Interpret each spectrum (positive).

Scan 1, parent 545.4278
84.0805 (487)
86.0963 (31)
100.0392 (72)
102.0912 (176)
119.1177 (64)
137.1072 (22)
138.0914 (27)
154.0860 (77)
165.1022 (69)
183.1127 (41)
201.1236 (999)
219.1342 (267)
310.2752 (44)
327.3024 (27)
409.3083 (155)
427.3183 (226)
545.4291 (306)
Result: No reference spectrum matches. Candidate ion formulas, none certain: C28H57N4O6+ (88% of fragment height). Fragments with one fitting formula: 165.1022 C9H13N2O+, 154.0860 C8H12NO2+, 119.1177 C5H15N2O+, 102.0912 C5H12NO+, 100.0392 C4H6NO2+, 84.0805 C5H10N+. Commonly read as 84.0805 (lysine or pipecolate immonium), though other structures fit. Retention time: 7.0 min.

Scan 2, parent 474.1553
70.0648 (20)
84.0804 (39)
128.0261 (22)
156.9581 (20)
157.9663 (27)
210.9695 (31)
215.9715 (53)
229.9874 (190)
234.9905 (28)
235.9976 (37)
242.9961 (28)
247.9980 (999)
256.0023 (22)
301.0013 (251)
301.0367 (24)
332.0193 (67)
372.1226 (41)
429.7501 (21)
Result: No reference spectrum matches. Candidate ion formulas, none certain: C16H36ClNNaO7P2+ (97% of fragment height); C19H28N3O9S+ (91% of fragment height). The first would be C16H36ClNO7P2 as [M+Na]+. Assuming C16H36ClNNaO7P2+: main product ions: 372.1226 C12H30ClNNaO4P2+, 332.0193 C7H18ClNNaO6P2+, 247.9980 C3H14ClNNaO4P2+, 229.9874 C3H12ClNNaO3P2+, 215.9715 C2H10ClNNaO3P2+. Retention time: 7.0 min.

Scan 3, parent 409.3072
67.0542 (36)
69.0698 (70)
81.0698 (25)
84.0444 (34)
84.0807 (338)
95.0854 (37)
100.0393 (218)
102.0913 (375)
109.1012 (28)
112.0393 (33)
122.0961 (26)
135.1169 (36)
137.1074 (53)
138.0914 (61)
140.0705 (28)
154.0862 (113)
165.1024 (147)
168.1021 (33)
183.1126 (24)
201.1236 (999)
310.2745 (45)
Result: Tentative composition C23H41N2O4+. (p = 0.58). Retention time: 7.0 min.
Assigned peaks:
310.2745 C19H36NO2+ (C4H5NO2 lost)
201.1236 C9H17N2O3+
165.1024 C9H13N2O+
154.0862 C8H12NO2+
138.0914 C8H12NO+
137.1074 C8H13N2+
102.0913 C5H12NO+
100.0393 C4H6NO2+
84.0807 C5H10N+
69.0698 C5H9+

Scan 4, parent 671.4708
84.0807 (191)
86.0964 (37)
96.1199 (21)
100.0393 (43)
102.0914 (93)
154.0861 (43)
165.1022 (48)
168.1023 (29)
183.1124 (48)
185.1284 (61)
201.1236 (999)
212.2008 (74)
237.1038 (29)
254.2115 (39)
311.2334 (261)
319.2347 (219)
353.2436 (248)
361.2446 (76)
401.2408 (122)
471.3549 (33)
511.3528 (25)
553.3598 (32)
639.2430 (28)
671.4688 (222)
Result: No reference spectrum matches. Formula: undetermined. Fragments with one fitting formula: 102.0914 C5H12NO+, 84.0807 C5H10N+. Commonly read as 84.0807 (lysine or pipecolate immonium), though other structures fit. Retention time: 7.0 min.

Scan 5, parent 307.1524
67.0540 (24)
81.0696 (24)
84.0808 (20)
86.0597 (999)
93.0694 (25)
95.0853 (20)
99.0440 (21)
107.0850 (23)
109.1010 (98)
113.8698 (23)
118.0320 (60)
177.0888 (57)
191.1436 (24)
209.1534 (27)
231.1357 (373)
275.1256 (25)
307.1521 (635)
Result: Composition C15H24NaO5+; not identified further. A better scan would help confirm this. Retention time: 7.0 min.

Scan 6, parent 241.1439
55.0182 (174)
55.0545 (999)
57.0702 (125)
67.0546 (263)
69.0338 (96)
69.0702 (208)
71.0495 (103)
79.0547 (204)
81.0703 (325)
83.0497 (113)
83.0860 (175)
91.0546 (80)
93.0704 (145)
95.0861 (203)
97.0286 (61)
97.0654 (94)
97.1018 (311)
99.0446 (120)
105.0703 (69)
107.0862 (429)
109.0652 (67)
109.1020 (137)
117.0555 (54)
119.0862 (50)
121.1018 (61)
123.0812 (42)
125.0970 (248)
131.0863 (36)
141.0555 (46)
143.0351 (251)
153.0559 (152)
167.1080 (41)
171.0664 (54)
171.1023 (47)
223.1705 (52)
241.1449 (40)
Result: Likely formula C13H20O4 ([M+H]+, ion C13H21O4+). (p = 0.87). Retention time: 7.1 min.
Assigned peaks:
241.1449 precursor
171.1023 C9H15O3+ (C4H6O lost)
141.0555 C7H9O3+ (C6H12O lost)
125.0970 C8H13O+ (C5H8O3 lost)
123.0812 C8H11O+ (C5H10O3 lost)
121.1018 C9H13+ (C4H8O4 lost)
119.0862 C9H11+ (C4H10O4 lost)
117.0555 C5H9O3+ (C8H12O lost)
109.1020 C8H13+ (C5H8O4 lost)
109.0652 C7H9O+ (C6H12O3 lost)
107.0862 C8H11+ (C5H10O4 lost)
105.0703 C8H9+ (C5H12O4 lost)
99.0446 C5H7O2+ (C8H14O2 lost)
97.1018 C7H13+ (C6H8O4 lost)
97.0654 C6H9O+ (C7H12O3 lost)
97.0286 C5H5O2+ (C8H16O2 lost)
95.0861 C7H11+ (C6H10O4 lost)
93.0704 C7H9+ (C6H12O4 lost)
91.0546 C7H7+ (C6H14O4 lost)
83.0860 C6H11+ (C7H10O4 lost)
83.0497 C5H7O+ (C8H14O3 lost)
81.0703 C6H9+ (C7H12O4 lost)
79.0547 C6H7+ (C7H14O4 lost)
71.0495 C4H7O+ (C9H14O3 lost)
69.0702 C5H9+ (C8H12O4 lost)
69.0338 C4H5O+ (C9H16O3 lost)
67.0546 C5H7+ (C8H14O4 lost)
57.0702 C4H9+ (C9H12O4 lost)
55.0545 C4H7+ (C9H14O4 lost)
55.0182 C3H3O+ (C10H18O3 lost)

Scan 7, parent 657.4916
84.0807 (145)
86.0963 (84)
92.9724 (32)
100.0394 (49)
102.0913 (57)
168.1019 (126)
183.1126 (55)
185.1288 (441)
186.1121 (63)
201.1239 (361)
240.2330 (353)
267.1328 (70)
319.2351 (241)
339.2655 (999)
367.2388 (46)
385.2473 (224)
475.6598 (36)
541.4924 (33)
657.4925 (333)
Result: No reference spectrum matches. Formula: undetermined. Fragments with one fitting formula: 102.0913 C5H12NO+, 86.0963 C5H12N+, 84.0807 C5H10N+. Retention time: 7.2 min.

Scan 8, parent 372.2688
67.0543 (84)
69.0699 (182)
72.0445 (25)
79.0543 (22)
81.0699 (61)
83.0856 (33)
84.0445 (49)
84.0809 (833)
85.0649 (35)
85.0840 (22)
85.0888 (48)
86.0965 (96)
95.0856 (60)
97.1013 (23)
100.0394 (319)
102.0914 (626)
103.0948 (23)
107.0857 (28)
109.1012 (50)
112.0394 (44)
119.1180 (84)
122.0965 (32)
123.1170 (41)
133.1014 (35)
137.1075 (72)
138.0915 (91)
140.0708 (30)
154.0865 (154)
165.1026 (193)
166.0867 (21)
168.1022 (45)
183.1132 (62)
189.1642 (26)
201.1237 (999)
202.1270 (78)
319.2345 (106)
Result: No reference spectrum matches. Formula: undetermined. Fragments with one fitting formula: 165.1026 C9H13N2O+, 154.0865 C8H12NO2+, 138.0915 C8H12NO+, 137.1075 C8H13N2+, 119.1180 C5H15N2O+, 109.1012 C8H13+, 102.0914 C5H12NO+, 100.0394 C4H6NO2+, 95.0856 C7H11+, 86.0965 C5H12N+, 84.0809 C5H10N+, 81.0699 C6H9+, 69.0699 C5H9+, 67.0543 C5H7+. Commonly read as 84.0809 (lysine or pipecolate immonium), though other structures fit. Retention time: 7.2 min.

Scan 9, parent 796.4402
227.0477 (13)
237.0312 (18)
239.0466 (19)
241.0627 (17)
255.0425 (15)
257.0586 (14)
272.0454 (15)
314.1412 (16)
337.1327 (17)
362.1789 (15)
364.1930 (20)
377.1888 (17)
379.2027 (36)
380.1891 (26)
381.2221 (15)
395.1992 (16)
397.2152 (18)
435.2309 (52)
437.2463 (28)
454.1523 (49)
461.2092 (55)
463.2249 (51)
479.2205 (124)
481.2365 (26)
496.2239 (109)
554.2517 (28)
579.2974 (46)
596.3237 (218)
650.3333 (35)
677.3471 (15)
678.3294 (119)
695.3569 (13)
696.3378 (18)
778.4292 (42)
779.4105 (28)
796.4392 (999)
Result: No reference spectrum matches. Formula: undetermined. Neutral losses: NH3 to 779.4105, H2O to 778.4292. Retention time: 7.2 min.

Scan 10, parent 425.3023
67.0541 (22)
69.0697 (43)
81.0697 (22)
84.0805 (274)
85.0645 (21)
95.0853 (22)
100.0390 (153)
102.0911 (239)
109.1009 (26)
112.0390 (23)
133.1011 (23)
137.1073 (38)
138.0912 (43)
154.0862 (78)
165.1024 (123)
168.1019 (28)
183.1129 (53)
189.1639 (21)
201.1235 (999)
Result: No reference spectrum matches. Candidate ion formulas, none certain: C23H41N2O5+ (100% of fragment height). The first would be C23H40N2O5 as [M+H]+. Assuming C23H41N2O5+: main product ions: 201.1235 C9H17N2O3+, 183.1129 C9H15N2O2+, 165.1024 C9H13N2O+, 154.0862 C8H12NO2+, 138.0912 C8H12NO+, 102.0911 C5H12NO+, 100.0390 C4H6NO2+, 84.0805 C5H10N+, 69.0697 C5H9+. Retention time: 7.2 min.

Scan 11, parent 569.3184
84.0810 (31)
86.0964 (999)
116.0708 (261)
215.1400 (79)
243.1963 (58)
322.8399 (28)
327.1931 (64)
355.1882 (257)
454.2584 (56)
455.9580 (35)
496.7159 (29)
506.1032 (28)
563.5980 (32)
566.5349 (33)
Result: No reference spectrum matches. Formula: undetermined. Fragments with one fitting formula: 116.0708 C5H10NO2+, 86.0964 C5H12N+. Commonly read as 86.0964 (leucine or isoleucine immonium), though other structures fit. Retention time: 7.2 min.

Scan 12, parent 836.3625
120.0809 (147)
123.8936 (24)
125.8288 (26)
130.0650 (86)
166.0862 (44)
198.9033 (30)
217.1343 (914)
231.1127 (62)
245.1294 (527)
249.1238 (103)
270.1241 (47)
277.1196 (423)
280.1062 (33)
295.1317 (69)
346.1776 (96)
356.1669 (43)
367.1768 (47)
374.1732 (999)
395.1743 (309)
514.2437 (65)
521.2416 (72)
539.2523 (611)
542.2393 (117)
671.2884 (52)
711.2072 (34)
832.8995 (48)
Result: Tentative composition C44H50N7O10+. (p = 0.81). Retention time: 7.2 min.
Assigned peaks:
671.2884 C40H39N4O6+ (C4H11N3O4 lost)
374.1732 C20H20N7O+
270.1241 C15H16N3O2+
249.1238 C13H17N2O3+
245.1294 C14H17N2O2+
231.1127 C13H15N2O2+
217.1343 C13H17N2O+
166.0862 C9H12NO2+
130.0650 C9H8N+
120.0809 C8H10N+

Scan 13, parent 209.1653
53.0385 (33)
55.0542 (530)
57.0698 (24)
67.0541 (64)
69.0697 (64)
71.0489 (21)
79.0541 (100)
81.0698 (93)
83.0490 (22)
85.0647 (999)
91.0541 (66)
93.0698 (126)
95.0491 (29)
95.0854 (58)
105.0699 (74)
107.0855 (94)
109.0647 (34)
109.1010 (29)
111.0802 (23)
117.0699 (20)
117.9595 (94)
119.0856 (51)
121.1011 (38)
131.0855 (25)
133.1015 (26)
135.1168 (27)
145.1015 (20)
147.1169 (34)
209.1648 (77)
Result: Likely formula C12H20N2O ([M+H]+, ion C12H21N2O+). (p = 0.77). Retention time: 7.2 min.
Assigned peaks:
209.1648 precursor
119.0856 C9H11+ (C3H10N2O lost)
107.0855 C8H11+ (C4H10N2O lost)
105.0699 C8H9+ (C4H12N2O lost)
95.0854 C7H11+ (C5H10N2O lost)
93.0698 C7H9+ (C5H12N2O lost)
91.0541 C7H7+ (C5H14N2O lost)
85.0647 C5H9O+ (C7H12N2 lost)
81.0698 C6H9+ (C6H12N2O lost)
79.0541 C6H7+ (C6H14N2O lost)
69.0697 C5H9+ (C7H12N2O lost)
67.0541 C5H7+ (C7H14N2O lost)
55.0542 C4H7+ (C8H14N2O lost)

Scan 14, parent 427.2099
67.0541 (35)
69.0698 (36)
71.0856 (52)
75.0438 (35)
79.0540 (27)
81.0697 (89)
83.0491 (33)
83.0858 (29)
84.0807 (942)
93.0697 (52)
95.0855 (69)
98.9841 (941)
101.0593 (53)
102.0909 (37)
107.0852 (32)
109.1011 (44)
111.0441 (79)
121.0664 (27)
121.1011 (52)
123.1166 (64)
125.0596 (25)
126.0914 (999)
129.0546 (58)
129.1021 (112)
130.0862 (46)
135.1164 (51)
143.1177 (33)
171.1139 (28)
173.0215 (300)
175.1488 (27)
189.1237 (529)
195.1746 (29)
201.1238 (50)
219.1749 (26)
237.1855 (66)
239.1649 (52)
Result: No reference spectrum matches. Formula: undetermined. Fragments with one fitting formula: 135.1164 C10H15+, 129.1021 C6H13N2O+, 129.0546 C6H9O3+, 126.0914 C7H12NO+, 123.1166 C9H15+, 121.1011 C9H13+, 111.0441 C6H7O2+, 95.0855 C7H11+, 93.0697 C7H9+, 84.0807 C5H10N+, 81.0697 C6H9+, 71.0856 C5H11+. Commonly read as 84.0807 (lysine or pipecolate immonium), though other structures fit. Retention time: 7.3 min.

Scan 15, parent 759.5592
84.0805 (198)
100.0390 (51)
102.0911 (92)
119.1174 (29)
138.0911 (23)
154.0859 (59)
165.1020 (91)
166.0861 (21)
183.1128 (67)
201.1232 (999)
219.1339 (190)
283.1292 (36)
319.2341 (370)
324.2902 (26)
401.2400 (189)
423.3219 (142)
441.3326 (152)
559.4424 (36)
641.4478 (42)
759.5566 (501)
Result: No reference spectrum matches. Formula: undetermined. Fragments with one fitting formula: 100.0390 C4H6NO2+, 84.0805 C5H10N+. Commonly read as 84.0805 (lysine or pipecolate immonium), though other structures fit. Retention time: 7.3 min.

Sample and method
Organism or sample type: Streptomyces coelicolor
Mass spectrometer: Orbitrap ID-X
Sample: method: Orbitrap ID-X LC-MS/MS; extract: butanol
Study: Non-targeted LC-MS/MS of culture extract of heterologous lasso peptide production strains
